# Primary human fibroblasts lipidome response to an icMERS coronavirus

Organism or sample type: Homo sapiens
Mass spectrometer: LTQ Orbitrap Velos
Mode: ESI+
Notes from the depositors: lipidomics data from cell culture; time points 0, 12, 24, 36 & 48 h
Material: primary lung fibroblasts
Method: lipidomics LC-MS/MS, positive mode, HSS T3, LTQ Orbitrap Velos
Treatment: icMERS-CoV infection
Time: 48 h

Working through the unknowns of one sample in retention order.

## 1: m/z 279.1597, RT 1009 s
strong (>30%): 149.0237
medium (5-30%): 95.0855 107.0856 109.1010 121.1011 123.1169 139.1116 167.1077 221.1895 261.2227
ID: Likely formula C16H22O4 ([M+H]+, ion C16H23O4+).
Possible structures for C16H22O4 [M+H]+ (probability): 0.13 Dibutyl phthalate, CCCCOC(=O)c1ccccc1C(=O)OCCCC; 0.03 Diisobutyl phthalate, CC(C)COC(=O)c1ccccc1C(=O)OCC(C)C; 0.84 none of these

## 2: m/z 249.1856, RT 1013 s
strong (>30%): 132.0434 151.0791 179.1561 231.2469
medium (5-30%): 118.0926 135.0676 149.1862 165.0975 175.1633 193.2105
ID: Composition C16H25O2+; not identified further. A better scan would help confirm this. Some main peaks are unassigned, so the spectrum may be mixed.

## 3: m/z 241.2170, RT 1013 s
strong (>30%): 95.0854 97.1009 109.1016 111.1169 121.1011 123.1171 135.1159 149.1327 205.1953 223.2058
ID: Losses from the precursor: H2O to 223.2058, 2 H2O to 205.1953. Likely formula C15H28O2 ([M+H]+, ion C15H29O2+).

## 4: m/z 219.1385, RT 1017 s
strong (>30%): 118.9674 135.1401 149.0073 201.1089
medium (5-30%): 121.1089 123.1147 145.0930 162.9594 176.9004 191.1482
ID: Composition C14H19O2+; not identified further. A better scan would help confirm this. Some main peaks are unassigned, so the spectrum may be mixed.

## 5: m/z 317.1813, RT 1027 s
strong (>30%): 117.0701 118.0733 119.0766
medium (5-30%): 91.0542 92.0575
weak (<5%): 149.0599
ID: Small ions: 117.0701 C9H9+, 91.0542 C7H7+.

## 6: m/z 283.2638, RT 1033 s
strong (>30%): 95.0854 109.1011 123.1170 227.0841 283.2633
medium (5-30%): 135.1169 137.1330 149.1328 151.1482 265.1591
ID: Likely formula C18H34O2 ([M+H]+, ion C18H35O2+).

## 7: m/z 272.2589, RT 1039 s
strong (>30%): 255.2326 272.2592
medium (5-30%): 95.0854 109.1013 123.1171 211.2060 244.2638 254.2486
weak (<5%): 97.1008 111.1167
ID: Losses from the precursor: NH3 to 255.2326, H2O to 254.2486, CO to 244.2638. Likely formula C16H33NO2 ([M+H]+, ion C16H34NO2+).
Possible structures for C16H33NO2 [M+H]+ (probability): 0.30 Myristoyl Ethanolamide, CCCCCCCCCCCCCC(=O)NCCO; 0.08 N-(3-hydroxypropyl)tridecanamide, CCCCCCCCCCCCC(=O)NCCCO; 0.62 none of these

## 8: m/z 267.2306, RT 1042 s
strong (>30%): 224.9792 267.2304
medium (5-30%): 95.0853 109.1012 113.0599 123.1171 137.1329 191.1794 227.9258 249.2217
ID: Small ions: 137.1329 C10H17+, 123.1171 C9H15+, 113.0599 C6H9O2+, 109.1012 C8H13+, 95.0853 C7H11+.

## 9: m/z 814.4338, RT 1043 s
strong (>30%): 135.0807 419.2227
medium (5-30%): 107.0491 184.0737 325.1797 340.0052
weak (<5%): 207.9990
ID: [M+NH4]+ of C51H56O8; a weak lead is CC(C)(c1ccc(O)cc1)c1ccc(OCC(O)COc2ccc(C(C)(C)c3ccc(OCC(O)COc4ccc(C(C)(C)c5ccc(O)cc5)cc4)cc3)cc2)cc1 or something close to it.
Possible structures for C51H56O8 [M+NH4]+ (probability): 0.41 CC(C)(c1ccc(O)cc1)c1ccc(OCC(O)COc2ccc(C(C)(C)c3ccc(OCC(O)COc4ccc(C(C)(C)c5ccc(O)cc5)cc4)cc3)cc2)cc1; 0.59 none of these

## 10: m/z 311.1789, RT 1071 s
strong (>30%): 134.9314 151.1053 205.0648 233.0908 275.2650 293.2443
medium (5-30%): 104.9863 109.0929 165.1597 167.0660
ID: Not annotated.

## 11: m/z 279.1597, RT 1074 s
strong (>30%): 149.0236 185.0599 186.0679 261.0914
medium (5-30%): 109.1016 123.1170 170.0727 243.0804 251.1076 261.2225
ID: Best ion formula, uncertain: C16H23O4+.

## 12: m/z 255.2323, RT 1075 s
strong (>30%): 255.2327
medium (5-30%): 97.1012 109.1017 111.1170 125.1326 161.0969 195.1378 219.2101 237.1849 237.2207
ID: Losses from the precursor: H2O to 237.2207, 2 H2O to 219.2101. Likely formula C16H30O2 ([M+H]+, ion C16H31O2+).

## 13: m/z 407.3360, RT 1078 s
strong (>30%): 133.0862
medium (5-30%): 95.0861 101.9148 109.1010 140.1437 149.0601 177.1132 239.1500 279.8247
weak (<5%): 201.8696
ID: Likely formula C22H46O6 ([M+H]+, ion C22H47O6+). Class: Organooxygen compounds.
Possible structures for C22H46O6 [M+H]+ (probability): 0.30 Laureth-5, CCCCCCCCCCCCOCCOCCOCCOCCOCCO; 0.03 CCCCCCCCC(C)CCOCCOCCOCCOCCOCCO; 0.67 none of these

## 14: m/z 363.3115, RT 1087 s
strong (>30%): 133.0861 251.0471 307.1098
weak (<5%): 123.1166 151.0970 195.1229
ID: Best ion formula, uncertain: C20H43O5+. Some main peaks are unassigned, so the spectrum may be mixed.

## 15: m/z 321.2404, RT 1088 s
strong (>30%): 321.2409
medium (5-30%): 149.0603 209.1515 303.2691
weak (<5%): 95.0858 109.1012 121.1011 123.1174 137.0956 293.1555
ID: Best ion formula, uncertain: C18H34NaO3+.

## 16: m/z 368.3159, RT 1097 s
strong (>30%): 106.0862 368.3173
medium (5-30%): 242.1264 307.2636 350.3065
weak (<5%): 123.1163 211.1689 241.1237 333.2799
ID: A weak lead: FA 18:2 amide of diethanolamine, C22H41NO3, [M+H]+.

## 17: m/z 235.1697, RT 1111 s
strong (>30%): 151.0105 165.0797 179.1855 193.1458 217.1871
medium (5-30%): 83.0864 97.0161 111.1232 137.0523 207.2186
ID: Composition C15H23O2+; not identified further. A better scan would help confirm this. Some main peaks are unassigned, so the spectrum may be mixed.

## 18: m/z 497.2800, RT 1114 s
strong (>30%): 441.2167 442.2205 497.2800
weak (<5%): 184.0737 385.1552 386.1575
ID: Losses from the precursor: C4H8 to 441.2167. [M+Na]+ of C28H43O4P; best candidate, uncertain: bis(2,4-ditert-butylphenyl) hydrogen phosphate, CC(C)(C)c1ccc(OP(=O)(O)Oc2ccc(C(C)(C)C)cc2C(C)(C)C)c(C(C)(C)C)c1. This ion alone may not settle the call.

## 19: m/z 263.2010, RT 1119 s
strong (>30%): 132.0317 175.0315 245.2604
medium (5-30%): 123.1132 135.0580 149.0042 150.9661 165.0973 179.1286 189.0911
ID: Composition C17H27O2+; not identified further. A better scan would help confirm this. Some main peaks are unassigned, so the spectrum may be mixed.

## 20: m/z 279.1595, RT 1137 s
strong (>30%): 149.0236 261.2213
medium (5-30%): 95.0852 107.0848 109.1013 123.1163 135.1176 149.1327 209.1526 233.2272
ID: Likely formula C16H22O4 ([M+H]+, ion C16H23O4+). Class: Benzene and substituted derivatives.
Possible structures for C16H22O4 [M+H]+ (probability): 0.13 Dibutyl phthalate, CCCCOC(=O)c1ccccc1C(=O)OCCCC; 0.87 none of these

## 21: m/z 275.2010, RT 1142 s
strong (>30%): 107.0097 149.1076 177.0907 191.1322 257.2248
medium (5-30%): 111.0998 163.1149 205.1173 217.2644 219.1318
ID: Composition C18H27O2+; not identified further. A better scan would help confirm this. Some main peaks are unassigned, so the spectrum may be mixed.

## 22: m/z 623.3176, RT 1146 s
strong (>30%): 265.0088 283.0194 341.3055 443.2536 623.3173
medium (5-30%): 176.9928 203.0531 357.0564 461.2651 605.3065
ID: Losses from the precursor: H2O to 605.3065, C6H10O5 to 461.2651, C6H12O6 to 443.2536. A weak lead: LPI 18:0, C27H53O12P, [M+Na]+.

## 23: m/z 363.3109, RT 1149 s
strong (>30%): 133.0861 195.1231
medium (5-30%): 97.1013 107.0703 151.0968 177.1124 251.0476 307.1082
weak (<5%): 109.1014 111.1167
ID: Likely formula C20H42O5 ([M+H]+, ion C20H43O5+).
Possible structures for C20H42O5 [M+H]+ (probability): 0.30 3,6,9,12-Tetraoxatetracosan-1-ol, CCCCCCCCCCCCOCCOCCOCCOCCO; 0.04 2-[2-[2-[2-(10-methylundecoxy)ethoxy]ethoxy]ethoxy]ethanol, CC(C)CCCCCCCCCOCCOCCOCCOCCO; 0.66 none of these

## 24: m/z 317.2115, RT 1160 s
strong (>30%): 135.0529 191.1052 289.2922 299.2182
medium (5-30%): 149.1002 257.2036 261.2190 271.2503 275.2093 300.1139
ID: Composition C20H29O3+; not identified further. A better scan would help confirm this. Some main peaks are unassigned, so the spectrum may be mixed.

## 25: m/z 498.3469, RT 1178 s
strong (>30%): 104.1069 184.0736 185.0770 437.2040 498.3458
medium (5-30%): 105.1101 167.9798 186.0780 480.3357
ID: Losses from the precursor: H2O to 480.3357. Best ion formula, uncertain: C24H51NO7P+. What was isolated is the M+2 isotope of that ion.

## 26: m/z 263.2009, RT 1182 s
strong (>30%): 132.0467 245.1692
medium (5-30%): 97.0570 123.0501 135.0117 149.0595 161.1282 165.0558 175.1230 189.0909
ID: Composition C17H27O2+; not identified further. A better scan would help confirm this. Some main peaks are unassigned, so the spectrum may be mixed.

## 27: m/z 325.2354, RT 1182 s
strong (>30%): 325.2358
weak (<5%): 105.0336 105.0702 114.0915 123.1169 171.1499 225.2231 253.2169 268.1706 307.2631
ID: Small ions: 123.1169 C9H15+, 114.0915 C6H12NO+, 105.0702 C8H9+.

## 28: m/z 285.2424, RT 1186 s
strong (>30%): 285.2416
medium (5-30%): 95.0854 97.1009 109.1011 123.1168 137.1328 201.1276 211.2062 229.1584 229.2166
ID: A weak lead: MG 14:0, C17H34O4, [M+H-H2O]+.

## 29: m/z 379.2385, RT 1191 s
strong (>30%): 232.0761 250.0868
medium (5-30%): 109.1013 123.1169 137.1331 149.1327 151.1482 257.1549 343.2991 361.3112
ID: Likely Octocrylene, CCCCC(CC)COC(=O)C(C#N)=C(c1ccccc1)c1ccccc1 (C24H27NO2, [M+NH4]+). Class: Benzene and substituted derivatives.
Possible structures for C24H27NO2 [M+NH4]+ (probability): 0.71 Octocrylene, CCCCC(CC)COC(=O)C(C#N)=C(c1ccccc1)c1ccccc1; 0.14 octan-2-yl 2-cyano-3,3-diphenylprop-2-enoate, CCCCCCC(C)OC(=O)C(C#N)=C(c1ccccc1)c1ccccc1; 0.03 octyl 2-cyano-3,3-diphenylprop-2-enoate, CCCCCCCCOC(=O)C(C#N)=C(c1ccccc1)c1ccccc1; 0.12 none of these

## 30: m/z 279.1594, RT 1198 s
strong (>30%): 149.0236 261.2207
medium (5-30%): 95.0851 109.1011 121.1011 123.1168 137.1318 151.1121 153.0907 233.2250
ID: Likely formula C16H22O4 ([M+H]+, ion C16H23O4+).
Possible structures for C16H22O4 [M+H]+ (probability): 0.30 Dibutyl phthalate, CCCCOC(=O)c1ccccc1C(=O)OCCCC; 0.10 Diisobutyl phthalate, CC(C)COC(=O)c1ccccc1C(=O)OCC(C)C; 0.04 MEHP, CCCCC(CC)COC(=O)c1ccccc1C(=O)O; 0.56 none of these
